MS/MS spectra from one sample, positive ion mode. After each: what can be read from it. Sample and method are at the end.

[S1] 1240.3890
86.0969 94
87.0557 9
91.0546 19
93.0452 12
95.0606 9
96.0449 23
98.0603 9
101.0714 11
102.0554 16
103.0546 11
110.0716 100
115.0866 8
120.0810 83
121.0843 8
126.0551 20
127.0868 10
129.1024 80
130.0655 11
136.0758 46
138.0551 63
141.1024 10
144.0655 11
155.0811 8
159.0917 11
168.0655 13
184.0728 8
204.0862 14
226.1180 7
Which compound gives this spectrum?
Fragments with one fitting formula: 159.0917 C10H11N2+, 144.0655 C6H10NO3+, 130.0655 C9H8N+, 129.1024 C6H13N2O+, 120.0810 C8H10N+, 115.0866 C5H11N2O+, 110.0716 C5H8N3+, 103.0546 C8H7+, 102.0554 C4H8NO2+, 101.0714 C4H9N2O+, 98.0603 C5H8NO+, 96.0449 C5H6NO+, 95.0606 C5H7N2+, 93.0452 C5H5N2+, 91.0546 C7H7+, 87.0557 C3H7N2O+, 86.0969 C5H12N+. Commonly read as 120.0810 (phenylalanine immonium), 110.0716 (histidine immonium), 91.0546 (benzyl or tropylium), though other structures fit. RT 6.0 min.

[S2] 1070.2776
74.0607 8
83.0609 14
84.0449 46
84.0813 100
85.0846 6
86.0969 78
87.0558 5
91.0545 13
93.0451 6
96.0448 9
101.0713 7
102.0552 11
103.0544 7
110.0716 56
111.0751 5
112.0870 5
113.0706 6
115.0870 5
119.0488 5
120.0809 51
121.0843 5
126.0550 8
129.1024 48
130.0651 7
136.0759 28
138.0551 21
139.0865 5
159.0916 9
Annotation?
Fragments with one fitting formula: 159.0916 C10H11N2+, 136.0759 C8H10NO+, 130.0651 C9H8N+, 120.0809 C8H10N+, 112.0870 C5H10N3+, 110.0716 C5H8N3+, 103.0544 C8H7+, 102.0552 C4H8NO2+, 101.0713 C4H9N2O+, 96.0448 C5H6NO+, 93.0451 C5H5N2+, 91.0545 C7H7+, 87.0558 C3H7N2O+, 86.0969 C5H12N+, 84.0813 C5H10N+, 84.0449 C4H6NO+, 83.0609 C4H7N2+, 74.0607 C3H8NO+. Commonly read as 136.0759 (tyrosine immonium), 120.0809 (phenylalanine immonium), 110.0716 (histidine immonium), though other structures fit. RT 6.1 min.

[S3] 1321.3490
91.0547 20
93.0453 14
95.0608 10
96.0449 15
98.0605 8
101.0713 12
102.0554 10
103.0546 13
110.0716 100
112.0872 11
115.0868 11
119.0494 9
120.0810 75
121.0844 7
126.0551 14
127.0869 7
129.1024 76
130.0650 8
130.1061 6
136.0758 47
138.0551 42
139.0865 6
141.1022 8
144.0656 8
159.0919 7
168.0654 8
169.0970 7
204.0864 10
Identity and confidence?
Fragments with one fitting formula: 159.0919 C10H11N2+, 144.0656 C6H10NO3+, 130.0650 C9H8N+, 127.0869 C6H11N2O+, 120.0810 C8H10N+, 115.0868 C5H11N2O+, 112.0872 C5H10N3+, 110.0716 C5H8N3+, 103.0546 C8H7+, 102.0554 C4H8NO2+, 101.0713 C4H9N2O+, 98.0605 C5H8NO+, 96.0449 C5H6NO+, 95.0608 C5H7N2+, 93.0453 C5H5N2+, 91.0547 C7H7+. Commonly read as 120.0810 (phenylalanine immonium), 110.0716 (histidine immonium), 91.0547 (benzyl or tropylium), though other structures fit. RT 6.1 min.

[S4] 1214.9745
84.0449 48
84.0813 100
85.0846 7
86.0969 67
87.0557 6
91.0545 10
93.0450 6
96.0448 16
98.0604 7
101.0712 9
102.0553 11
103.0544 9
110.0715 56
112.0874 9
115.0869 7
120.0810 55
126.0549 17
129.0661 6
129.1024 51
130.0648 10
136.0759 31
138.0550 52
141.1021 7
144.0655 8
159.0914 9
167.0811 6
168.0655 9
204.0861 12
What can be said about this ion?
Fragments with one fitting formula: 144.0655 C6H10NO3+, 129.0661 C5H9N2O2+, 120.0810 C8H10N+, 115.0869 C5H11N2O+, 112.0874 C5H10N3+, 110.0715 C5H8N3+, 103.0544 C8H7+, 102.0553 C4H8NO2+, 101.0712 C4H9N2O+, 98.0604 C5H8NO+, 96.0448 C5H6NO+, 93.0450 C5H5N2+, 91.0545 C7H7+, 87.0557 C3H7N2O+, 86.0969 C5H12N+, 84.0813 C5H10N+, 84.0449 C4H6NO+. Commonly read as 120.0810 (phenylalanine immonium), 110.0715 (histidine immonium), 84.0813 (lysine or pipecolate immonium), though other structures fit. RT 6.0 min.

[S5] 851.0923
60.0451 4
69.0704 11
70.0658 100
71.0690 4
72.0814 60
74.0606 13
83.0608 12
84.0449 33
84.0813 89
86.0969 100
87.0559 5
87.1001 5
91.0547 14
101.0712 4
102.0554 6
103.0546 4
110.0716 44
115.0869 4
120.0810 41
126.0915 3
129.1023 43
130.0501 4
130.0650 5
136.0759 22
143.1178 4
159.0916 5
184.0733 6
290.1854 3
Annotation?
Fragments with one fitting formula: 130.0650 C9H8N+, 120.0810 C8H10N+, 110.0716 C5H8N3+, 102.0554 C4H8NO2+, 91.0547 C7H7+, 86.0969 C5H12N+, 84.0813 C5H10N+, 84.0449 C4H6NO+, 83.0608 C4H7N2+, 74.0606 C3H8NO+, 72.0814 C4H10N+, 70.0658 C4H8N+, 69.0704 C5H9+. Commonly read as 120.0810 (phenylalanine immonium), 110.0716 (histidine immonium), 84.0813 (lysine or pipecolate immonium), though other structures fit. RT 6.2 min.

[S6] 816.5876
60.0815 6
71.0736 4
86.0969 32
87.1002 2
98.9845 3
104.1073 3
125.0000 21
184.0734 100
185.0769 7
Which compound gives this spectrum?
Best ion formula, uncertain: C46H84NNaO7P+. Class: Glycerophospholipids. RT 5.6 min.
Assigned peaks: m/z 60.0815 C3H10N+; m/z 86.0969 C5H12N+

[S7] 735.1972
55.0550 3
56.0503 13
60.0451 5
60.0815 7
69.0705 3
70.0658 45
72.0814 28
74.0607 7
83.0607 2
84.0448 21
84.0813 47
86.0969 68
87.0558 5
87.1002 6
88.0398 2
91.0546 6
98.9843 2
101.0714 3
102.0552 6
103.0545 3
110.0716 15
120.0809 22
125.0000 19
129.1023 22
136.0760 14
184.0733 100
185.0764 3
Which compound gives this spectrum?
Fragments with one fitting formula: 136.0760 C8H10NO+, 120.0809 C8H10N+, 110.0716 C5H8N3+, 102.0552 C4H8NO2+, 91.0546 C7H7+, 86.0969 C5H12N+, 84.0813 C5H10N+, 84.0448 C4H6NO+, 74.0607 C3H8NO+, 72.0814 C4H10N+, 70.0658 C4H8N+, 60.0815 C3H10N+, 56.0503 C3H6N+. Commonly read as 120.0809 (phenylalanine immonium), 110.0716 (histidine immonium), 84.0813 (lysine or pipecolate immonium), though other structures fit. RT 6.1 min.

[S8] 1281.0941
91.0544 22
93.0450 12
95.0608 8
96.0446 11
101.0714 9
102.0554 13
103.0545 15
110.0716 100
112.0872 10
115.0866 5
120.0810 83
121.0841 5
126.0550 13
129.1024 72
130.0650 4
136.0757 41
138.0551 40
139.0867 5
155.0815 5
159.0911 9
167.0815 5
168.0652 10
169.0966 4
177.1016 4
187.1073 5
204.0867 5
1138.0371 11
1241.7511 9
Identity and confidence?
Fragments with one fitting formula: 129.1024 C6H13N2O+, 120.0810 C8H10N+, 115.0866 C5H11N2O+, 112.0872 C5H10N3+, 110.0716 C5H8N3+, 103.0545 C8H7+, 102.0554 C4H8NO2+, 101.0714 C4H9N2O+, 96.0446 C5H6NO+, 95.0608 C5H7N2+, 93.0450 C5H5N2+, 91.0544 C7H7+. Commonly read as 120.0810 (phenylalanine immonium), 110.0716 (histidine immonium), 91.0544 (benzyl or tropylium), though other structures fit. RT 6.2 min.

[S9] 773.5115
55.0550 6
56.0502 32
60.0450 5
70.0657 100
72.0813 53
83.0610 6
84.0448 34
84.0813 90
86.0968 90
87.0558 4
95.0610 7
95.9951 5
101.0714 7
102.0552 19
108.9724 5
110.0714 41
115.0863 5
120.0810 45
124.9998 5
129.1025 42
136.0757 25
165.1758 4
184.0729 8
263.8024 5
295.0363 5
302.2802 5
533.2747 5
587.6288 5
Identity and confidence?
Fragments with one fitting formula: 129.1025 C6H13N2O+, 120.0810 C8H10N+, 110.0714 C5H8N3+, 102.0552 C4H8NO2+, 101.0714 C4H9N2O+, 95.0610 C5H7N2+, 86.0968 C5H12N+, 84.0813 C5H10N+, 84.0448 C4H6NO+, 83.0610 C4H7N2+, 72.0813 C4H10N+, 70.0657 C4H8N+, 56.0502 C3H6N+, 55.0550 C4H7+. Commonly read as 120.0810 (phenylalanine immonium), 110.0714 (histidine immonium), 84.0813 (lysine or pipecolate immonium), though other structures fit. RT 6.2 min.

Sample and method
Organism or sample type: Mus musculus
MS platform: Q Exactive
Sample: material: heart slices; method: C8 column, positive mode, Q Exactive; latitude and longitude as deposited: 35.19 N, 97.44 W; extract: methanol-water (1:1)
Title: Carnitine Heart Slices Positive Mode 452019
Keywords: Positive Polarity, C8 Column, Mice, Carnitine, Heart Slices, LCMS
